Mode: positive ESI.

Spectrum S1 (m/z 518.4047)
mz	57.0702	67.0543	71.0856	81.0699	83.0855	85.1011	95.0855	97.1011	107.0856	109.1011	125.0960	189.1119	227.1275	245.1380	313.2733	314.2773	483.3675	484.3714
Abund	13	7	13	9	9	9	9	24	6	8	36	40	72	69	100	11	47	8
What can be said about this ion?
Tentative composition C28H56NO7+. Retention 8.5 min.
Peak formulas, by exact mass: 57.0702 = C4H9+; 67.0543 = C5H7+; 71.0856 = C5H11+; 81.0699 = C6H9+; 83.0855 = C6H11+; 85.1011 = C6H13+; 95.0855 = C7H11+; 97.1011 = C7H13+; 107.0856 = C8H11+; 109.1011 = C8H13+; 125.0960 = C8H13O+; 189.1119 = C9H17O4+; 227.1275 = C12H19O4+; 245.1380 = C12H21O5+; 313.2733 = C19H37O3+; 483.3675 = C28H51O6+ loss of H2O + NH3

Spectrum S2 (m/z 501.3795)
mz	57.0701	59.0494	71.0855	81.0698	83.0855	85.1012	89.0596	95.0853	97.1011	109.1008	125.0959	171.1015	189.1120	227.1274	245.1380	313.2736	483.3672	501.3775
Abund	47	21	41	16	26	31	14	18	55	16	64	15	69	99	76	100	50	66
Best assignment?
Tentative composition C28H53O7+. Retention 8.5 min.
Peak formulas, by exact mass: 57.0701 = C4H9+; 59.0494 = C3H7O+; 71.0855 = C5H11+; 81.0698 = C6H9+; 83.0855 = C6H11+; 85.1012 = C6H13+; 95.0853 = C7H11+; 97.1011 = C7H13+; 109.1008 = C8H13+; 125.0959 = C8H13O+; 171.1015 = C9H15O3+; 189.1120 = C9H17O4+; 227.1274 = C12H19O4+; 245.1380 = C12H21O5+; 313.2736 = C19H37O3+; 483.3672 = C28H51O6+ loss of H2O; 501.3775 = precursor

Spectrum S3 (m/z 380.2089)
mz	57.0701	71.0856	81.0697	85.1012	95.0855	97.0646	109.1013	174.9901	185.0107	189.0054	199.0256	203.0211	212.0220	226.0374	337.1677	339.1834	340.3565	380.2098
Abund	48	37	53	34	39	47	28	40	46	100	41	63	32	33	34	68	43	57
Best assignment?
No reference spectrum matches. Candidate ion formulas, none certain: C17H34NO6S+ (86% of fragment height). Low-mass fragments fit 109.1013 C8H13+, 97.0646 C6H9O+, 95.0855 C7H11+, 85.1012 C6H13+, 81.0697 C6H9+, 71.0856 C5H11+, 57.0701 C4H9+. Retention 8.5 min.

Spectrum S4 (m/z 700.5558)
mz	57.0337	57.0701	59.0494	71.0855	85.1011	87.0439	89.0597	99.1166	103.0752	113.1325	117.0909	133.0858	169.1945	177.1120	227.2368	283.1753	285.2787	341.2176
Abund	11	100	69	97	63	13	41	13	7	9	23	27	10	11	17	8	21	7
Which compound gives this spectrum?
Ion C36H78NO11+, likely [M+NH4]+ of C36H74O11; structure open. Class: Organooxygen compounds. Retention 8.5 min.
Ranked candidates for C36H74O11 [M+NH4]+: CCCCCCCCCCCCOCC(C)OCC(C)OCC(C)OCC(C)OCCOCCOCCOCCOCCOCCO (0.30); none of these (0.70)
Peak formulas, by exact mass: 57.0337 = C3H5O+; 57.0701 = C4H9+; 59.0494 = C3H7O+; 71.0855 = C5H11+; 85.1011 = C6H13+; 87.0439 = C4H7O2+; 89.0597 = C4H9O2+; 99.1166 = C7H15+; 103.0752 = C5H11O2+; 113.1325 = C8H17+; 117.0909 = C6H13O2+; 133.0858 = C6H13O3+; 169.1945 = C12H25+; 177.1120 = C8H17O4+; 227.2368 = C15H31O+; 283.1753 = C12H27O7+; 285.2787 = C18H37O2+; 341.2176 = C15H33O8+

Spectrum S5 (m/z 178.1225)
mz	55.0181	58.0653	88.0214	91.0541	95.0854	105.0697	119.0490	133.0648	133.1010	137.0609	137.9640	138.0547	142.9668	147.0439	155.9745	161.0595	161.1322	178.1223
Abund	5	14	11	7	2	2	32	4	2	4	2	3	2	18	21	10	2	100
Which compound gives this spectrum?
Composition C11H16NO+; not identified further. Retention 8.6 min.

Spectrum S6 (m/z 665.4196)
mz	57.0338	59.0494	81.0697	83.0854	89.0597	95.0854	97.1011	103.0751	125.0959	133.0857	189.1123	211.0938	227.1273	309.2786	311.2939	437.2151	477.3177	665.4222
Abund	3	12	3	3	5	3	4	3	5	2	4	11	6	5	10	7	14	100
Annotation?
Tentative composition C35H62NaO10+. Retention 8.6 min.
Peak formulas, by exact mass: 57.0338 = C3H5O+; 59.0494 = C3H7O+; 81.0697 = C6H9+; 83.0854 = C6H11+; 95.0854 = C7H11+; 97.1011 = C7H13+; 103.0751 = C5H11O2+; 125.0959 = C8H13O+; 189.1123 = C9H17O4+; 211.0938 = C9H16NaO4+; 227.1273 = C12H19O4+; 309.2786 = C20H37O2+; 311.2939 = C20H39O2+; 437.2151 = C21H34NaO8+; 477.3177 = C26H46NaO6+; 665.4222 = precursor

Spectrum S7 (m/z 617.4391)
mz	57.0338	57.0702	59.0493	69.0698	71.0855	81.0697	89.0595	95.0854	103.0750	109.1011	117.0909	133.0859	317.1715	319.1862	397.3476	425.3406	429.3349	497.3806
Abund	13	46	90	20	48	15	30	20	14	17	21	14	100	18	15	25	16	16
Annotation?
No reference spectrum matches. No confident formula. Low-mass fragments fit 133.0859 C6H13O3+, 117.0909 C6H13O2+, 109.1011 C8H13+, 103.0750 C5H11O2+, 95.0854 C7H11+, 89.0595 C4H9O2+, 81.0697 C6H9+, 71.0855 C5H11+, 69.0698 C5H9+, 59.0493 C3H7O+, 57.0702 C4H9+, 57.0338 C3H5O+. Commonly read as 89.0595 (polyethylene glycol unit), though other structures fit. Retention 8.6 min.

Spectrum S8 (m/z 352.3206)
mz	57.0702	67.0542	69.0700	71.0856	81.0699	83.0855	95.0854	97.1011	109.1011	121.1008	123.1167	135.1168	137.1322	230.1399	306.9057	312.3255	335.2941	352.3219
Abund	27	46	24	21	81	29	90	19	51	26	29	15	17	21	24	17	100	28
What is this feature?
A weak lead: FA 22:3, C22H38O2, [M+NH4]+. Retention 8.6 min.
Peak formulas, by exact mass: 57.0702 = C4H9+; 67.0542 = C5H7+; 69.0700 = C5H9+; 71.0856 = C5H11+; 81.0699 = C6H9+; 83.0855 = C6H11+; 95.0854 = C7H11+; 97.1011 = C7H13+; 109.1011 = C8H13+; 121.1008 = C9H13+; 123.1167 = C9H15+; 135.1168 = C10H15+; 137.1322 = C10H17+; 335.2941 = C22H39O2+ loss of NH3; 352.3219 = precursor

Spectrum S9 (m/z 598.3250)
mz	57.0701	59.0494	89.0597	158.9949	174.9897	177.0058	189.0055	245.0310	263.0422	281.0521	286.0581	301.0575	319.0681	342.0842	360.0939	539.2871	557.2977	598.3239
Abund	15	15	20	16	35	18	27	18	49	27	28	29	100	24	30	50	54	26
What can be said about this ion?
Tentative composition C27H52NO11S+. This spectrum alone may not be enough to confirm it. Retention 8.6 min.
Peak formulas, by exact mass: 57.0701 = C4H9+; 59.0494 = C3H7O+; 89.0597 = C4H9O2+; 158.9949 = C2H7O6S+; 174.9897 = C2H7O7S+; 189.0055 = C3H9O7S+; 245.0310 = C12H7NO5+•; 263.0422 = C6H15O9S+; 281.0521 = C12H11NO7+•; 286.0581 = C8H16NO8S+; 342.0842 = C11H20NO9S+; 539.2871 = C25H47O10S+ loss of C2H5NO; 557.2977 = C25H49O11S+ loss of C2H3N; 598.3239 = precursor

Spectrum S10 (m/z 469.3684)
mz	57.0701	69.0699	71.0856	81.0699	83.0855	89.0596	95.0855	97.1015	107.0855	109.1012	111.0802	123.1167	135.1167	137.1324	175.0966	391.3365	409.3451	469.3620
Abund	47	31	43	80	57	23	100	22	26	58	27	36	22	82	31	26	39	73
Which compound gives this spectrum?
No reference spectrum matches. No confident formula. Low-mass fragments fit 137.1324 C10H17+, 135.1167 C10H15+, 123.1167 C9H15+, 111.0802 C7H11O+, 109.1012 C8H13+, 107.0855 C8H11+, 97.1015 C7H13+, 95.0855 C7H11+, 89.0596 C4H9O2+, 83.0855 C6H11+, 81.0699 C6H9+, 71.0856 C5H11+, 69.0699 C5H9+, 57.0701 C4H9+. Commonly read as 89.0596 (polyethylene glycol unit), though other structures fit. Retention 8.6 min.

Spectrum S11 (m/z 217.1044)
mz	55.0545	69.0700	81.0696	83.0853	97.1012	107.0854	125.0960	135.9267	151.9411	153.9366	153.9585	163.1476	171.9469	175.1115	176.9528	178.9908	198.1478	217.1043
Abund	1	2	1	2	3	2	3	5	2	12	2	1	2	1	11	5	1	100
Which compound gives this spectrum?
Tentative composition C8H18NaO5+. This scan alone may not settle the call. Retention 8.6 min.

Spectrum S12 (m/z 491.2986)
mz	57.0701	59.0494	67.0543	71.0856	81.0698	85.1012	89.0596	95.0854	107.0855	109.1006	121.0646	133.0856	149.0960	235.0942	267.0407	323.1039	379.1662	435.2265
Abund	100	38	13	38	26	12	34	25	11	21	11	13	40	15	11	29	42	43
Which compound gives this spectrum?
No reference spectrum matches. No confident formula. Low-mass fragments fit 149.0960 C10H13O+, 133.0856 C6H13O3+, 121.0646 C8H9O+, 109.1006 C8H13+, 107.0855 C8H11+, 95.0854 C7H11+, 89.0596 C4H9O2+, 85.1012 C6H13+, 81.0698 C6H9+, 71.0856 C5H11+, 67.0543 C5H7+, 59.0494 C3H7O+, 57.0701 C4H9+. Commonly read as 89.0596 (polyethylene glycol unit), though other structures fit. Retention 8.6 min.

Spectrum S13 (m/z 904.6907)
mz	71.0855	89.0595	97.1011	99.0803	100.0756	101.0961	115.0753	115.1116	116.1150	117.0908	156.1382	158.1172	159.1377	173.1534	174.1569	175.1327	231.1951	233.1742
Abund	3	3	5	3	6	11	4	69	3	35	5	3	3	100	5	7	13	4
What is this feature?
Tentative composition C46H98NO15+. Class: Organooxygen compounds. Retention 8.6 min.
Ranked candidates for C46H94O15 [M+NH4]+: CCCCOCC(C)OCC(C)OCC(C)OCC(C)OCC(C)OCC(C)OCC(C)OCC(C)OCC(C)OCC(C)OCC(C)OCC(C)OCC(C)OCC(C)O (0.43); CCCCOC(C)COC(C)COC(C)COC(C)COC(C)COC(C)COC(C)COC(C)COC(C)COC(C)COC(C)COC(C)COC(C)COC(C)CO (0.09); none of these (0.48)
Peak formulas, by exact mass: 97.1011 = C7H13+; 101.0961 = C6H13O+; 115.0753 = C6H11O2+; 115.1116 = C7H15O+; 117.0908 = C6H13O2+; 156.1382 = C9H18NO+; 173.1534 = C10H21O2+; 175.1327 = C9H19O3+; 231.1951 = C13H27O3+; 233.1742 = C12H25O4+

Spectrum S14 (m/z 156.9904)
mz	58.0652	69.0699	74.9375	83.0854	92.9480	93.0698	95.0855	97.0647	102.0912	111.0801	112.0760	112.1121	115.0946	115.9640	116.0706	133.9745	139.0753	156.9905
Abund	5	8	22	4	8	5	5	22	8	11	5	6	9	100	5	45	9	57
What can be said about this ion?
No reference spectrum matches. No confident formula. Retention 8.6 min.

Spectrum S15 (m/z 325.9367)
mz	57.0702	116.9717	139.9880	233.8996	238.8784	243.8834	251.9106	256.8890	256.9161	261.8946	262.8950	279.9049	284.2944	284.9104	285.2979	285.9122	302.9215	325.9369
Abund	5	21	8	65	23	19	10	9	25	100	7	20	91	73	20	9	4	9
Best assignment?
Reads as inorganic or metal-containing ion. Retention 8.6 min.

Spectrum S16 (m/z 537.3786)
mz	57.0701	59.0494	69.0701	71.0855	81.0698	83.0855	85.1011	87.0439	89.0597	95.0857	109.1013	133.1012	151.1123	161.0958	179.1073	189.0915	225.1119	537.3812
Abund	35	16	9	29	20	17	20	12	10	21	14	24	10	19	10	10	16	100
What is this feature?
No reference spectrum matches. Candidate ion formulas, none certain: C31H53O7+ (88% of fragment height). If right, neutral C31H52O7, [M+H]+. Assuming C31H53O7+: assigned ions: 225.1119 C12H17O4+, 189.0915 C12H13O2+, 179.1073 C11H15O2+, 161.0958 C11H13O+, 151.1123 C10H15O+, 133.1012 C10H13+, 109.1013 C8H13+, 95.0857 C7H11+, 87.0439 C4H7O2+, 85.1011 C6H13+, 83.0855 C6H11+, 81.0698 C6H9+, 71.0855 C5H11+, 69.0701 C5H9+, 59.0494 C3H7O+, 57.0701 C4H9+. Retention 8.7 min.

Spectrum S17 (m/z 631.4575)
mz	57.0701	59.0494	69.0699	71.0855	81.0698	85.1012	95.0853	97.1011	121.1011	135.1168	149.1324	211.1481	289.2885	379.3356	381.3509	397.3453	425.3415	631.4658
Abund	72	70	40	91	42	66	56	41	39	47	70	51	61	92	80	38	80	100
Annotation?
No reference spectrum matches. No confident formula. Low-mass fragments fit 149.1324 C11H17+, 135.1168 C10H15+, 121.1011 C9H13+, 97.1011 C7H13+, 95.0853 C7H11+, 85.1012 C6H13+, 81.0698 C6H9+, 71.0855 C5H11+, 69.0699 C5H9+, 59.0494 C3H7O+, 57.0701 C4H9+. Retention 8.7 min.

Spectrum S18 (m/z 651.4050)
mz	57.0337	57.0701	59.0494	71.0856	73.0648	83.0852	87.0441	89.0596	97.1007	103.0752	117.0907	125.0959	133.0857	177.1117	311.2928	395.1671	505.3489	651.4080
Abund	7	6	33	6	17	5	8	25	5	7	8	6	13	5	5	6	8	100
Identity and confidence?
Tentative composition C34H60NaO10+. This scan alone may not settle the call. Retention 8.7 min.
Peak formulas, by exact mass: 57.0337 = C3H5O+; 57.0701 = C4H9+; 59.0494 = C3H7O+; 71.0856 = C5H11+; 73.0648 = C4H9O+; 83.0852 = C6H11+; 87.0441 = C4H7O2+; 97.1007 = C7H13+; 103.0752 = C5H11O2+; 117.0907 = C6H13O2+; 125.0959 = C8H13O+; 395.1671 = C18H28NaO8+; 505.3489 = C28H50NaO6+; 651.4080 = precursor

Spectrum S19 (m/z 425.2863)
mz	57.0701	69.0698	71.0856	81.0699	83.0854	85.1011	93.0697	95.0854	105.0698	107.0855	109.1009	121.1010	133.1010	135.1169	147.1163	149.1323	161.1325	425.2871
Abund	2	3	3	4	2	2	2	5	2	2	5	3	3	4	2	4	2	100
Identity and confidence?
Likely Triethylene glycol bis(2-ethylhexanoate), CCCCC(CC)C(=O)OCCOCCOCCOC(=O)C(CC)CCCC (C22H42O6, [M+Na]+). Another ion of the same compound would help confirm this. Retention 8.7 min.
Peak formulas, by exact mass: 57.0701 = C4H9+ from *CCCC; 69.0698 = C5H9+; 71.0856 = C5H11+; 81.0699 = C6H9+; 83.0854 = C6H11+; 85.1011 = C6H13+; 93.0697 = C7H9+; 95.0854 = C7H11+; 105.0698 = C8H9+; 107.0855 = C8H11+; 109.1009 = C8H13+; 121.1010 = C9H13+; 133.1010 = C10H13+; 135.1169 = C10H15+; 147.1163 = C11H15+; 149.1323 = C11H17+; 161.1325 = C12H17+; 425.2871 = precursor

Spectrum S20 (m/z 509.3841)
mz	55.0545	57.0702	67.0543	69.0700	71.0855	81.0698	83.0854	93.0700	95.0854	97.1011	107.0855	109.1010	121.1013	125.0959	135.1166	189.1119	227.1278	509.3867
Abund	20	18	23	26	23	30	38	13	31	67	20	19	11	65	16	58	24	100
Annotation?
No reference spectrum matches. Candidate ion formulas, none certain: C30H53O6+ (100% of fragment height). If right, neutral C30H52O6, [M+H]+. Assuming C30H53O6+: main product ions: 227.1278 C12H19O4+, 189.1119 C9H17O4+, 135.1166 C10H15+, 125.0959 C8H13O+, 121.1013 C9H13+, 109.1010 C8H13+, 107.0855 C8H11+, 97.1011 C7H13+, 95.0854 C7H11+, 93.0700 C7H9+, 83.0854 C6H11+, 81.0698 C6H9+, 71.0855 C5H11+, 69.0700 C5H9+, 67.0543 C5H7+, 57.0702 C4H9+, 55.0545 C4H7+. Retention 8.7 min.

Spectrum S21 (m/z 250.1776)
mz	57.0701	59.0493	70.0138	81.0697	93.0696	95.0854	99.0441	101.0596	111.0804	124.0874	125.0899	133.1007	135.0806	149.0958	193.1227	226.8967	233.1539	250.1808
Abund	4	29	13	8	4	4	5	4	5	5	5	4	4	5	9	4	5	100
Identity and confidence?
[M+Na]+ of C13H25NO2; a weak lead is 13-aminotridec-8-enoic acid, NCCCCC=CCCCCCCC(=O)O or something close to it. Class: Fatty Acyls. Another ion of the same compound would help confirm this. Retention 8.7 min.
Peak formulas, by exact mass: 57.0701 = C4H9+; 59.0493 = C3H7O+; 81.0697 = C6H9+; 93.0696 = C7H9+; 95.0854 = C7H11+; 99.0441 = C5H7O2+; 101.0596 = C5H9O2+; 111.0804 = C7H11O+; 133.1007 = C10H13+; 135.0806 = C9H11O+; 149.0958 = C10H13O+

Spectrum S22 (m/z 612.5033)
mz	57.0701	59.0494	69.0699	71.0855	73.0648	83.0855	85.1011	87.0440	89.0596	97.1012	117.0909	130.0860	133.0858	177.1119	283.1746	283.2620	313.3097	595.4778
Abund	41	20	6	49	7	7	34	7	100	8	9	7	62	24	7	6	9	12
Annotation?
[M+NH4]+ of C32H66O9; a weak lead is CCCCCCCCCCCCCCCCOCCOCCOCCOCCOCCOCCOCCOCCO or something close to it. Class: Organooxygen compounds. Retention 8.7 min.
Ranked candidates for C32H66O9 [M+NH4]+: CCCCCCCCCCCCCCCCOCCOCCOCCOCCOCCOCCOCCOCCO (0.67); none of these (0.33)
Peak formulas, by exact mass: 57.0701 = C4H9+; 59.0494 = C3H7O+; 69.0699 = C5H9+; 71.0855 = C5H11+; 73.0648 = C4H9O+; 83.0855 = C6H11+; 85.1011 = C6H13+; 87.0440 = C4H7O2+; 97.1012 = C7H13+; 117.0909 = C6H13O2+; 283.1746 = C12H27O7+; 283.2620 = C18H35O2+; 313.3097 = C20H41O2+; 595.4778 = C32H67O9+ loss of NH3

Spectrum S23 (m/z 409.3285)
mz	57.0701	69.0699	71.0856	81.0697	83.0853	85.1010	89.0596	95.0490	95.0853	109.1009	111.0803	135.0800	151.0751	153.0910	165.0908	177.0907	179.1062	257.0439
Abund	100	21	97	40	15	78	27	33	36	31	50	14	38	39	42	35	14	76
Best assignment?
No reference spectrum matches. Candidate ion formulas, none certain: C23H46NaO4+ (93% of fragment height). Low-mass fragments fit 165.0908 C10H13O2+, 153.0910 C9H13O2+, 151.0751 C9H11O2+, 135.0800 C9H11O+, 111.0803 C7H11O+, 109.1009 C8H13+, 95.0853 C7H11+, 95.0490 C6H7O+, 89.0596 C4H9O2+, 85.1010 C6H13+, 83.0853 C6H11+, 81.0697 C6H9+, 71.0856 C5H11+, 69.0699 C5H9+, 57.0701 C4H9+. Commonly read as 89.0596 (polyethylene glycol unit), though other structures fit. Retention 8.7 min.

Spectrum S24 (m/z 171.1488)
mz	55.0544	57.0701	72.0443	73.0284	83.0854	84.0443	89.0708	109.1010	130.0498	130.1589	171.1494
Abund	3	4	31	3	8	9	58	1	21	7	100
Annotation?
[M+H]+ of C9H18N2O; a weak lead is 3-Cyclohexyl-1,1-dimethylurea, CN(C)C(=O)NC1CCCCC1 or something close to it. Retention 8.7 min.
Ranked candidates for C9H18N2O [M+H]+: 3-Cyclohexyl-1,1-dimethylurea, CN(C)C(=O)NC1CCCCC1 (0.26); none of these (0.74)
Peak formulas, by exact mass: 55.0544 = C4H7+; 57.0701 = C4H9+; 72.0443 = C3H6NO+ loss of C6H13N; 83.0854 = C6H11+ loss of C3H8N2O; 84.0443 = C4H6NO+ loss of C5H13N; 89.0708 = C3H9N2O+ loss of C6H10; 171.1494 = precursor

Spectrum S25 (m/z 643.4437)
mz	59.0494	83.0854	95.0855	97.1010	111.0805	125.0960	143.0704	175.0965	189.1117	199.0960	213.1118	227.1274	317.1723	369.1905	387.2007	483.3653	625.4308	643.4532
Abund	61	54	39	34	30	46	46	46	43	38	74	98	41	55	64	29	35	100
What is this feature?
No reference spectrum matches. No confident formula. Low-mass fragments fit 143.0704 C7H11O3+, 125.0960 C8H13O+, 111.0805 C7H11O+, 97.1010 C7H13+, 95.0855 C7H11+, 83.0854 C6H11+, 59.0494 C3H7O+. Retention 8.8 min.

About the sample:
Source given for the study: built environment
MS platform: Q Exactive
Run details: setting: office building; material: cloth surface swab; surface location: floor_addIfOfficeOrLab; extract: 50% ethanol; method: C18 positive ESI Q Exactive Plus
Title: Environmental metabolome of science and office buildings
Tags: built environment
